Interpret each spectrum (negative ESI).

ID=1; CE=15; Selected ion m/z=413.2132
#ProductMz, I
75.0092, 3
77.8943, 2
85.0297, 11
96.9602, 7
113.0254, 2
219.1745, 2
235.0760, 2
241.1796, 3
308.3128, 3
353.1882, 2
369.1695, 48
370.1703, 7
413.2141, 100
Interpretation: Not annotated. RT = 7.2 min

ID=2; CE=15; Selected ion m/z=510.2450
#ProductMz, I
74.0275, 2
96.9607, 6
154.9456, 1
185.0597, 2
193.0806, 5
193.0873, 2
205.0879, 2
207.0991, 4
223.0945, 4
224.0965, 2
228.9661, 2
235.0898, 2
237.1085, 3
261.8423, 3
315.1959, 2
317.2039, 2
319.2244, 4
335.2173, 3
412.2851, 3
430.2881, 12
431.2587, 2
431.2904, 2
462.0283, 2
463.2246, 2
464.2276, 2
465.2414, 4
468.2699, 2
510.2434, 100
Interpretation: Formula candidates: C25H40N3O4S2- 0.09. Mass differences fit SO3 to 430.2881. RT = 7.3 min

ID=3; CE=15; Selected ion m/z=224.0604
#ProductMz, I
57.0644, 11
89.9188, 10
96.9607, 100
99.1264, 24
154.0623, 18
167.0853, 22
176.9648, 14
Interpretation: Reads as multiply charged ion. Another ion of the same compound would help confirm this. RT = 7.5 min

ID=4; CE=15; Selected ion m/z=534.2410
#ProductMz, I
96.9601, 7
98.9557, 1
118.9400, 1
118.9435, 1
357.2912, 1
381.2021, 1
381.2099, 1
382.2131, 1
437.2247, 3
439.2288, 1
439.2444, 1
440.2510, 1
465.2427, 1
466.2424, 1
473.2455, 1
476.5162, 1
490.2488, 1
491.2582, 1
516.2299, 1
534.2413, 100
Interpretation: Formula candidates: C24H42NO8P2- 0.24. Mass differences fit CO2 to 490.2488. RT = 7.5 min

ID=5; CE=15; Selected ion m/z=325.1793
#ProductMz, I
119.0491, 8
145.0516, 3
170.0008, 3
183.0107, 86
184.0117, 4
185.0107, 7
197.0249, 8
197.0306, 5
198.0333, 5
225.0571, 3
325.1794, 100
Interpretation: Probably not a sample metabolite as such: iron adduct ion, FeC12H33N2O4-. RT = 7.6 min

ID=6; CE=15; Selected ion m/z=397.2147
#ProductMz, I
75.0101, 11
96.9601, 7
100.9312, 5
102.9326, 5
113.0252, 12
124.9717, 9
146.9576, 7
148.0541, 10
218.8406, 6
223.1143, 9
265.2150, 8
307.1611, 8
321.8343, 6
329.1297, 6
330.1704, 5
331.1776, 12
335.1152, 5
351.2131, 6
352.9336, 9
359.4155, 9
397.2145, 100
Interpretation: Best ion formula, uncertain: C21H31O7-. What was isolated is the M+2 isotope of that ion. RT = 7.6 min

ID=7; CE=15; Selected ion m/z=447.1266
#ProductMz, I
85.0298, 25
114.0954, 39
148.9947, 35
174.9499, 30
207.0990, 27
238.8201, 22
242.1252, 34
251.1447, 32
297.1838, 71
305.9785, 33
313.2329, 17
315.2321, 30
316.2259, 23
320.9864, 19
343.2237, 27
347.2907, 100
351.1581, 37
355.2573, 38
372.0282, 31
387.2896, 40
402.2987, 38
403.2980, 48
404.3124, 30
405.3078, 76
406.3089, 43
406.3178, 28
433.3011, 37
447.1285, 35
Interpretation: Not annotated. RT = 7.7 min

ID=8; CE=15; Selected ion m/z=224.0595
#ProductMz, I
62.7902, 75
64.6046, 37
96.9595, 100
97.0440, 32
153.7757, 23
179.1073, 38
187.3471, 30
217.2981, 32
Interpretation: Reads as multiply charged ion. Another ion of the same compound would help confirm this. RT = 7.7 min

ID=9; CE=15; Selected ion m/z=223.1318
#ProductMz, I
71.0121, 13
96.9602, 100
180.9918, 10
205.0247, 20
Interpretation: Ion formula C13H19O3-; adduct and structure open. A better scan would help confirm this. Some main peaks are unassigned, so the spectrum may be mixed. RT = 7.8 min

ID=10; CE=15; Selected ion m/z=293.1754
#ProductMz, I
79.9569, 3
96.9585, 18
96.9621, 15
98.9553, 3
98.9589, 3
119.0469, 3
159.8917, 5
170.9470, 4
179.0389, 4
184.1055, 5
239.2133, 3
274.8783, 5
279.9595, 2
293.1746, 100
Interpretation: Ion formula C17H25O4-; adduct and structure open. A better scan would help confirm this. RT = 7.8 min

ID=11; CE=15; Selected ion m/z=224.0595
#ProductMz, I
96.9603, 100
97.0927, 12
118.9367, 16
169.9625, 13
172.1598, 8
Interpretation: C7H14NO5S-; most likely C7H15NO5S as [M-H]-. No structure assigned. Class: Organic sulfuric acids and derivatives. RT = 7.9 min.
Peaks:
96.9603 HO4S-

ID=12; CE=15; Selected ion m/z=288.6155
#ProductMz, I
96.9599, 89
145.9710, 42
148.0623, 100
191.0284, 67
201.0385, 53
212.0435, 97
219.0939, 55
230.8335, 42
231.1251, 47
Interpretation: Reads as multiply charged ion. Another ion of the same compound would help confirm this. RT = 8.1 min

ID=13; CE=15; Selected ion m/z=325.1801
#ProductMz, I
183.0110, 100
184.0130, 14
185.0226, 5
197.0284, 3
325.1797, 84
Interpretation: Probably not a sample metabolite as such: iron adduct ion, FeC12H33N2O4-. RT = 8.3 min

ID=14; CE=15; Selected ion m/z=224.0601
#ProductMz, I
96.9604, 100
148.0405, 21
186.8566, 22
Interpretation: Best ion formula, uncertain: C7H14NO5S-. RT = 8.3 min.
Peaks:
96.9604 HO4S-

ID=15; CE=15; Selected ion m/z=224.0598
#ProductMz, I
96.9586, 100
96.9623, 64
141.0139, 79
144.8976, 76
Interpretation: Reads as inorganic or metal-containing ion. A better scan would help confirm this. RT = 8.5 min

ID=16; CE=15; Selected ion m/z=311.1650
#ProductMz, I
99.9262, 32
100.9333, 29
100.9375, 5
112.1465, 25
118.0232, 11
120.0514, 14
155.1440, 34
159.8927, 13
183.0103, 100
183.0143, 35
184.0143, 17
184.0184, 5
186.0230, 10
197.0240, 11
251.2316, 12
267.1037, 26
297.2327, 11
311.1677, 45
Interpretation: Best ion formula, uncertain: C20H23O3-. A better scan would help confirm this. RT = 8.8 min

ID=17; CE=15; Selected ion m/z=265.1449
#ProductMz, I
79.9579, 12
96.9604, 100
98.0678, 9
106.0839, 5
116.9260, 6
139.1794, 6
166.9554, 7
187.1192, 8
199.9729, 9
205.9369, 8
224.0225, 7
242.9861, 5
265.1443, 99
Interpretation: Best ion formula, uncertain: C15H21O4-. A better scan would help confirm this. Some main peaks are unassigned, so the spectrum may be mixed. RT = 9.3 min

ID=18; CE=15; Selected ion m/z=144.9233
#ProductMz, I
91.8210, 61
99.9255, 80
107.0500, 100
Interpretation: Reads as inorganic or metal-containing ion. A better scan would help confirm this. RT = 9.9 min

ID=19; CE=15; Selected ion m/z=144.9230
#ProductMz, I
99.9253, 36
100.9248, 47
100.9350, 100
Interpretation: Reads as inorganic or metal-containing ion. A better scan would help confirm this. RT = 10.0 min

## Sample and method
Instrument: Waters SYNAPT G2-S
